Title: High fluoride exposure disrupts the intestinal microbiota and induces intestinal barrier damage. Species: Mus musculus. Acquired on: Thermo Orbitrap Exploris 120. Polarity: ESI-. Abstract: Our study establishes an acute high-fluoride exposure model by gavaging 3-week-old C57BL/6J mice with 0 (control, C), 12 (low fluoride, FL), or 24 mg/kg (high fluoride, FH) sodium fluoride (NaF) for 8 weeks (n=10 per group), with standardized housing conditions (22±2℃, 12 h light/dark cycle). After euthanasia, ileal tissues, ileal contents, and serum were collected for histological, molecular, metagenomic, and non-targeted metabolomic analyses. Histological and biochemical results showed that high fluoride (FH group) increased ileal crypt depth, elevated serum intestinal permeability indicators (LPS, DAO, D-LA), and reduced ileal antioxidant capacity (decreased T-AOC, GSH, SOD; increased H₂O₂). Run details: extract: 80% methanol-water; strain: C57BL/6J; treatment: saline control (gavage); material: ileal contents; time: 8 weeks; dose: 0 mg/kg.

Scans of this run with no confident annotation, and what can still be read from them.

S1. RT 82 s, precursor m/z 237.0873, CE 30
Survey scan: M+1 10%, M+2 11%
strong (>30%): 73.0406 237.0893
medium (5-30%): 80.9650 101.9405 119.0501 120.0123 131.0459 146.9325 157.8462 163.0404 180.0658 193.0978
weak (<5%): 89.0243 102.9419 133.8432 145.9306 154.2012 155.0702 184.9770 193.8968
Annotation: Losses from the precursor: CO2 to 193.0978. Candidate ion formulas, none certain: C11H13N2O4- 0.76. If right, neutral C11H14N2O4, [M-H]-. Under C11H13N2O4-: peaks explained: 193.0978 C10H13N2O2-, 180.0658 C9H10NO3-, 163.0404 C9H7O3-, 155.0702 C8H11O3-, 131.0459 C4H7N2O3-, 119.0501 C8H7O-, 89.0243 C3H5O3-, 73.0406 C2H5N2O-. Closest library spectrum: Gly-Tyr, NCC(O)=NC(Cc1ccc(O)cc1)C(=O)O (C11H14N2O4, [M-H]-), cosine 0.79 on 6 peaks; too weak to name it.

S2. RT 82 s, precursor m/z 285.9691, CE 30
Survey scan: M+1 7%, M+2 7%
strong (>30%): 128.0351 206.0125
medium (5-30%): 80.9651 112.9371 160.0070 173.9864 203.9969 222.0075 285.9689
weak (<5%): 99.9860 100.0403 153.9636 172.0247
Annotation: Losses from the precursor: SO3 to 206.0125. Candidate ion formulas, none certain: C6H8NO8S2- 0.80. If right, neutral C6H9NO8S2, [M-H]-. Under C6H8NO8S2-: main product ions: 222.0075 C6H8NO6S-, 206.0125 C6H8NO5S-, 203.9969 C6H6NO5S-, 173.9864 C5H4NO4S-, 160.0070 C5H6NO3S-, 128.0351 C5H6NO3-, 112.9371 HO3S2-, 80.9651 HO3S-. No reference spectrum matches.

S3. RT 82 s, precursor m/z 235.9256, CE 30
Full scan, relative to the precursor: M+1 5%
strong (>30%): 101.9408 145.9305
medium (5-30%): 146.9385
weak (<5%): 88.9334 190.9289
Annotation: Reads as inorganic or metal-containing ion.

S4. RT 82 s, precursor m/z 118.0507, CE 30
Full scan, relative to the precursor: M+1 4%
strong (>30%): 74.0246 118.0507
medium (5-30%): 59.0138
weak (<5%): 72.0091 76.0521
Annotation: [M-H]- of C4H9NO3; best candidate, uncertain: threonine, CC(O)C(N)C(=O)O. Class: Carboxylic acids and derivatives.
Peak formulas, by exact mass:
- 59.0138 = C2H3O2- loss of C2H5NO
- 74.0246 = C2H4NO2- loss of C2H4O
- 118.0507 = precursor
Ranked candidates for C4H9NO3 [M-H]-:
- threonine, CC(O)C(N)C(=O)O: 0.70
- not listed: 0.30

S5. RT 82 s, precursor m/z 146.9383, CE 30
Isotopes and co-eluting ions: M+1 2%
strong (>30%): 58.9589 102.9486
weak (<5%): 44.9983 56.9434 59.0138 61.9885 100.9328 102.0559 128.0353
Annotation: Likely iron adduct ion: FeC2H3O4-.

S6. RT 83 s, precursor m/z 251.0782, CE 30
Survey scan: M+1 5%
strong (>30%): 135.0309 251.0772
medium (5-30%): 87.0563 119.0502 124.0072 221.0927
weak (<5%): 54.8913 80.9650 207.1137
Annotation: [M-H]- of C10H12N4O4; best candidate, uncertain: Deoxyinosine, O=c1[nH]cnc2c1ncn2C1CC(O)C(CO)O1.
Peak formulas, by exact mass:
- 87.0563 = C3H7N2O- loss of C7H4N2O3
- 119.0502 = C8H7O- loss of C2H4N4O3
- 135.0309 = C5H3N4O- loss of C5H8O3
- 251.0772 = precursor
Ranked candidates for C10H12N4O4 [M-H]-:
- Deoxyinosine, O=c1[nH]cnc2c1ncn2C1CC(O)C(CO)O1: 0.57
- 1-[4-hydroxy-5-(hydroxymethyl)oxolan-2-yl]-7H-purin-6-one, O=c1c2[nH]cnc2ncn1C1CC(O)C(CO)O1: 0.03
- not listed: 0.40

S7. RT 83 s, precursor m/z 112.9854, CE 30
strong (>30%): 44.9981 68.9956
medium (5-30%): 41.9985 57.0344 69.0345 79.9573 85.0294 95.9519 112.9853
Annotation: Likely formula C2HF3O2 ([M-H]-, ion C2F3O2-). The spectrum may be mixed.

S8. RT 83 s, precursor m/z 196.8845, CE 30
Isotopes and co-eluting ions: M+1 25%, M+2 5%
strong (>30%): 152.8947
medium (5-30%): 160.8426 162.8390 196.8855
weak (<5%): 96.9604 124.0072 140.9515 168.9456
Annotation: Reads as inorganic or metal-containing ion.

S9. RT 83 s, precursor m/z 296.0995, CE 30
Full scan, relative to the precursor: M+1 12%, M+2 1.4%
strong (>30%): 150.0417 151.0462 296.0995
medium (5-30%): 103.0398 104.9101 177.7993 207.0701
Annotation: [M-H]- of C11H15N5O5; a weak lead is CC1(O)C(O)C(CO)OC1n1cnc2c(=O)[nH]c(N)nc21 or something close to it.
Peak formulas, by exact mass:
- 103.0398 = C4H7O3- loss of C7H7N5O2
- 150.0417 = C5H4N5O- loss of C6H10O4
- 296.0995 = precursor
Ranked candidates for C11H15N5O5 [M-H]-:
- CC1(O)C(O)C(CO)OC1n1cnc2c(=O)[nH]c(N)nc21: 0.13
- 2-O-Methylguanosine, COC1C(O)C(CO)OC1n1cnc2c(=O)[nH]c(N)nc21: 0.06
- not listed: 0.81

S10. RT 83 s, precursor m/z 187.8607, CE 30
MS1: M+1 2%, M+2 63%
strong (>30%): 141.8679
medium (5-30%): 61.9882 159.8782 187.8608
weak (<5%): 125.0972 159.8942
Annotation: Reads as inorganic or metal-containing ion.

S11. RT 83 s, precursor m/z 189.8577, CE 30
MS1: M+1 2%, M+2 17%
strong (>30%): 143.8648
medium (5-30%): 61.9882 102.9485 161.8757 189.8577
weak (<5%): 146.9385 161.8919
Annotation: Reads as inorganic or metal-containing ion. A better scan would help confirm this.

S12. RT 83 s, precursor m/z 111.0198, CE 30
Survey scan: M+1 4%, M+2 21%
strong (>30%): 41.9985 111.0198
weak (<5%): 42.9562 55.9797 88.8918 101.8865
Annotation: Likely formula C4H4N2O2 ([M-H]-, ion C4H3N2O2-). A better scan would help confirm this.
Peak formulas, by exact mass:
- 41.9985 = CNO- loss of C3H3NO
- 111.0198 = precursor
Ranked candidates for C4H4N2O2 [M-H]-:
- Uracil, O=c1cc[nH]c(=O)[nH]1: 0.27
- not listed: 0.73

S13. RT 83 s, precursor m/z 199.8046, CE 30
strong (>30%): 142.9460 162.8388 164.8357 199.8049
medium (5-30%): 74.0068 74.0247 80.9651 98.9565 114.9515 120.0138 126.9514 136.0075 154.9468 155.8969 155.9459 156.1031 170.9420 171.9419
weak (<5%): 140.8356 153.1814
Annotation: Reads as inorganic or metal-containing ion.

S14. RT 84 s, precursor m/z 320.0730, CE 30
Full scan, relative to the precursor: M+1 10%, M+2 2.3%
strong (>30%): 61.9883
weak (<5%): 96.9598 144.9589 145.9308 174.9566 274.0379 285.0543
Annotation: Candidate ion formulas, none certain: C10H14N3O9- 0.61. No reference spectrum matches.

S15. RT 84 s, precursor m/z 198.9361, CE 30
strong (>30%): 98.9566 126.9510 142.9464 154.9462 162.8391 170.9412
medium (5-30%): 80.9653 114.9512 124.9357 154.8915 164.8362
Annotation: Reads as inorganic or metal-containing ion.

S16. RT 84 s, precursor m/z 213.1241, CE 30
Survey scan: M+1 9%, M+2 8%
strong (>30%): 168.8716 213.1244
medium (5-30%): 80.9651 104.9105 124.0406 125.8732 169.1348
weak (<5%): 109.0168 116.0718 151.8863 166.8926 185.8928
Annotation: Composition C10H17N2O3-; not identified further.

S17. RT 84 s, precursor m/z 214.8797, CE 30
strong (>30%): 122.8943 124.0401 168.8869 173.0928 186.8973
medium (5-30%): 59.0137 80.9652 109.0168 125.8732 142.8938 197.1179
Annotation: Reads as inorganic or metal-containing ion.

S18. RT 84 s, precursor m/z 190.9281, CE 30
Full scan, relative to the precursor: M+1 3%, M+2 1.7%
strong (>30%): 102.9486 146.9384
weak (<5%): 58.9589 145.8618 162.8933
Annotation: Reads as inorganic or metal-containing ion.

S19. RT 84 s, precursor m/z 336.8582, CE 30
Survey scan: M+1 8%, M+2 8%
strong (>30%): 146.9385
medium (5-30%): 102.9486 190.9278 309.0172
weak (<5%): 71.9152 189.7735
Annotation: Reads as inorganic or metal-containing ion.
